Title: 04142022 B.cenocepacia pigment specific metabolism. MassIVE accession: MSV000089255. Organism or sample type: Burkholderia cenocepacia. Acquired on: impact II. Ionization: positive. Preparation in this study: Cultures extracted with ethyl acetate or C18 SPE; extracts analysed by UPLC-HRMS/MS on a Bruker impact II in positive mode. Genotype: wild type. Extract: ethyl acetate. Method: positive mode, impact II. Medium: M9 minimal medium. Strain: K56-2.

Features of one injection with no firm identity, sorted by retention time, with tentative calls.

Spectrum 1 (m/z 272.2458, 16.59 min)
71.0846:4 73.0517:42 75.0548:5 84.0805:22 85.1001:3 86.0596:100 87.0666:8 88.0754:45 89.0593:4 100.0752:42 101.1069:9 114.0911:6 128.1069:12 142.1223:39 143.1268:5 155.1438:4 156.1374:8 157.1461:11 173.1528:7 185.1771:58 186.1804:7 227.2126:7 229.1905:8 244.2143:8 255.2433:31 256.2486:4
By mass alone: 101.1069 C5H13N2+, 75.0548 C2H7N2O+.

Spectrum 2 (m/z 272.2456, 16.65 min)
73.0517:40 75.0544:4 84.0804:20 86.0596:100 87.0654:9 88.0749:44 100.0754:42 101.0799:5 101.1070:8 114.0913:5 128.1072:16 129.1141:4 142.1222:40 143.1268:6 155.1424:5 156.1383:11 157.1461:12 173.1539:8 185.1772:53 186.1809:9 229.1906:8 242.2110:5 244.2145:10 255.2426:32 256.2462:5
By mass alone: 101.1070 C5H13N2+.

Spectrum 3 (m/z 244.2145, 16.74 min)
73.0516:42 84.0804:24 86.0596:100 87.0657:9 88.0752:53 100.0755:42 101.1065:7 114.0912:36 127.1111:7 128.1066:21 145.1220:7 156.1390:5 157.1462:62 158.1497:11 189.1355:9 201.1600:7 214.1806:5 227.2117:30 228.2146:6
Not annotated.

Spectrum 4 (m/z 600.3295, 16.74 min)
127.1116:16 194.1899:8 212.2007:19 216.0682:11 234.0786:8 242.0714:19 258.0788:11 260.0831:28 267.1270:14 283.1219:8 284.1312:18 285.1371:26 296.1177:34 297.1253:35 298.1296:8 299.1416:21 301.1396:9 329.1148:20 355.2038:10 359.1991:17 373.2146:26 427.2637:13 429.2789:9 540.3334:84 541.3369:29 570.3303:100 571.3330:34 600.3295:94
By mass alone: 127.1116 C8H15O+.

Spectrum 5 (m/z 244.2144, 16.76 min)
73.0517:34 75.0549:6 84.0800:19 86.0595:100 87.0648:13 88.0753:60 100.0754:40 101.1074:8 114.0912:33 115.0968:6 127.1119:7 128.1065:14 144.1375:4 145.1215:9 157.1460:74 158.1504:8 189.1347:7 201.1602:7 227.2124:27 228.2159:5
By mass alone: 101.1074 C5H13N2+, 75.0549 C2H7N2O+.

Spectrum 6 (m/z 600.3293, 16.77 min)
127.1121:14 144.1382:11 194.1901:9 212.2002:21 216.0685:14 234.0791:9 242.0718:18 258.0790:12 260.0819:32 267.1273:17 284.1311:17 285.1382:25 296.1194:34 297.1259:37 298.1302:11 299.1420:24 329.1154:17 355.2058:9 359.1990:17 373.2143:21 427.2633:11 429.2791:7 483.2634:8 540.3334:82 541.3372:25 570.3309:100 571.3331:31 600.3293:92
By mass alone: 144.1382 C8H18NO+, 127.1121 C8H15O+.

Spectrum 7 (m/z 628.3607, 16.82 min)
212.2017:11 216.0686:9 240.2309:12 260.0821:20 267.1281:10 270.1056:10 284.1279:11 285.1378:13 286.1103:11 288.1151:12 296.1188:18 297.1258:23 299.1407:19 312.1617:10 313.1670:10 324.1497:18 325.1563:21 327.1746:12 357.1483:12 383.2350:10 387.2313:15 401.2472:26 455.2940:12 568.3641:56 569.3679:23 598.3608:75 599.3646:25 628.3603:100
No confident match or formula.

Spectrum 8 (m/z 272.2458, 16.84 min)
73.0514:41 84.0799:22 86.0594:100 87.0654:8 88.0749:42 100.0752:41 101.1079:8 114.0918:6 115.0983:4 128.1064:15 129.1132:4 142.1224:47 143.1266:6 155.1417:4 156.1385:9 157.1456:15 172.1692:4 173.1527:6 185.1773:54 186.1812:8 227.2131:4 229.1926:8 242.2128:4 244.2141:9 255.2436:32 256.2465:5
By mass alone: 101.1079 C5H13N2+.

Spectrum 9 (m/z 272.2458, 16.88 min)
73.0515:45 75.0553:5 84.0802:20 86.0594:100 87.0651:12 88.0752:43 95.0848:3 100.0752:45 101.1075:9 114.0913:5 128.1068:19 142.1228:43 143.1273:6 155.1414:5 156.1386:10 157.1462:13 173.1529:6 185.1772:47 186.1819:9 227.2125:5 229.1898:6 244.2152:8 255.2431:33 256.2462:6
By mass alone: 101.1075 C5H13N2+, 75.0553 C2H7N2O+.

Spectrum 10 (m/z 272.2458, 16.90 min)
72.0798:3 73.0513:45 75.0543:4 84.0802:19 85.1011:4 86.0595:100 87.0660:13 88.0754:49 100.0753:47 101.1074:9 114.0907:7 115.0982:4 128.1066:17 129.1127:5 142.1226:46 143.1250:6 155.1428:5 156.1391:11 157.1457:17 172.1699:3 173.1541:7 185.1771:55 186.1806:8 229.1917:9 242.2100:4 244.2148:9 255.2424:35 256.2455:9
By mass alone: 101.1074 C5H13N2+.

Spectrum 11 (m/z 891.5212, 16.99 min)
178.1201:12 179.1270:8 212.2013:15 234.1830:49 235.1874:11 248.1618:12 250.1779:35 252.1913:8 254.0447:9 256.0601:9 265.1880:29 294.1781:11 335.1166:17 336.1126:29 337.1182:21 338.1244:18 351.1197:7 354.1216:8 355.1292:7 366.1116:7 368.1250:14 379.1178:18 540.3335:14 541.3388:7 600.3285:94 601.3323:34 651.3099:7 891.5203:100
Unassigned.

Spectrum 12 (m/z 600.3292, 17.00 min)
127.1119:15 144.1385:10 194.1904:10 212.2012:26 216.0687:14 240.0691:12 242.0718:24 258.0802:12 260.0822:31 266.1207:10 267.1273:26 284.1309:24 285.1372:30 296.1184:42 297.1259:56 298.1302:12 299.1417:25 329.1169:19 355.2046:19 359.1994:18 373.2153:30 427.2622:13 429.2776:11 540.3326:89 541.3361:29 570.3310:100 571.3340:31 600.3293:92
By mass alone: 144.1385 C8H18NO+, 127.1119 C8H15O+.

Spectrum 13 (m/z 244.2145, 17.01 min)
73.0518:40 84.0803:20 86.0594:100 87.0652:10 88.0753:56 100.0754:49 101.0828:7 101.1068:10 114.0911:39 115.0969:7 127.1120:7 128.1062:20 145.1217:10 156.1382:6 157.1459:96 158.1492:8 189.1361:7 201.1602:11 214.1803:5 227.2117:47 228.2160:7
By mass alone: 101.1068 C5H13N2+.

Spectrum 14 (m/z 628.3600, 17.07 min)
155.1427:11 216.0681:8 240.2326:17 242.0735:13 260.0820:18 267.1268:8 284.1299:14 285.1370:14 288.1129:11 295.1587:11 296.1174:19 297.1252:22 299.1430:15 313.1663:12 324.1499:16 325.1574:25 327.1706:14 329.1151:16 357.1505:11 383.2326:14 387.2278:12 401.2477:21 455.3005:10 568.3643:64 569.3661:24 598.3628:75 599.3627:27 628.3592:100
By mass alone: 155.1427 C10H19O+.

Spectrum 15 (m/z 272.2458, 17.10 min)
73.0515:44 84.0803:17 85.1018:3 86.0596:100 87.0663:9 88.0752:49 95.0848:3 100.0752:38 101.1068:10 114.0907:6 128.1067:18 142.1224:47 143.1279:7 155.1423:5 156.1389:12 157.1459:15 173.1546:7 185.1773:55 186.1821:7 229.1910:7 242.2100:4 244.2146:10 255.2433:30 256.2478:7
By mass alone: 101.1068 C5H13N2+.

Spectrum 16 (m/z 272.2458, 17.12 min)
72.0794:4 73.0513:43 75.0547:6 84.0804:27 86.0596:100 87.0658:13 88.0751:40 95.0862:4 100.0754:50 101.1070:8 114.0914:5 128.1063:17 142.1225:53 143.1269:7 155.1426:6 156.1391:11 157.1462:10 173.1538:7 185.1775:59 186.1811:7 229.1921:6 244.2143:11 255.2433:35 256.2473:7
Losses from the precursor: C2H4 to 244.2143. By mass alone: 101.1070 C5H13N2+, 75.0547 C2H7N2O+.

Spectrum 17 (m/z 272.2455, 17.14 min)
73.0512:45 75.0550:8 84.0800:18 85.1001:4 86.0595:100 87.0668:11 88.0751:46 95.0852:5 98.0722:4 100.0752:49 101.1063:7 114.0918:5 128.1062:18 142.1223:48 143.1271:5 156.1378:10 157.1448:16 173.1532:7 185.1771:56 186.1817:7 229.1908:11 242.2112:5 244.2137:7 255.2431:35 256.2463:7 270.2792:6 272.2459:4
By mass alone: 75.0550 C2H7N2O+.

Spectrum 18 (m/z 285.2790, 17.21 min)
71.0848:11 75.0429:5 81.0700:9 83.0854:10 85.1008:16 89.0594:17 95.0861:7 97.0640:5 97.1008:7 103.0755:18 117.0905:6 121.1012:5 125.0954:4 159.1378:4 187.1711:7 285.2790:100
Tentatively stearic acid, CCCCCCCCCCCCCCCCCC(=O)O or a related isomer (C18H36O2, [M+H]+). Class: Fatty Acyls.
Annotated peaks: m/z 71.0848 C5H11+ | m/z 75.0429 C3H7O2+ | m/z 81.0700 C6H9+ | m/z 83.0854 C6H11+ | m/z 85.1008 C6H13+ | m/z 95.0861 C7H11+ | m/z 97.0640 C6H9O+ | m/z 97.1008 C7H13+ | m/z 103.0755 C5H11O2+ | m/z 117.0905 C6H13O2+ | m/z 121.1012 C9H13+ | m/z 125.0954 C8H13O+ | m/z 159.1378 C9H19O2+ | m/z 285.2790 C18H37O2+ precursor
Chance of each structure for C18H36O2 [M+H]+: 55% stearic acid, CCCCCCCCCCCCCCCCCC(=O)O | 3% 7,15-dimethylhexadecanoic acid, CC(C)CCCCCCCC(C)CCCCCC(=O)O | 3% 10,15-dimethylhexadecanoic acid, CC(C)CCCCC(C)CCCCCCCCC(=O)O | 39% not listed

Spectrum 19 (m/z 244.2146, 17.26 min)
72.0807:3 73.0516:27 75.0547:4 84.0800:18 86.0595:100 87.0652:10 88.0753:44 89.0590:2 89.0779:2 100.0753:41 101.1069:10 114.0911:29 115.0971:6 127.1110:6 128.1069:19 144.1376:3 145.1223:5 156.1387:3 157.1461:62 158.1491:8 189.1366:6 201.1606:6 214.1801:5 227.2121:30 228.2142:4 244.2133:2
By mass alone: 101.1069 C5H13N2+.
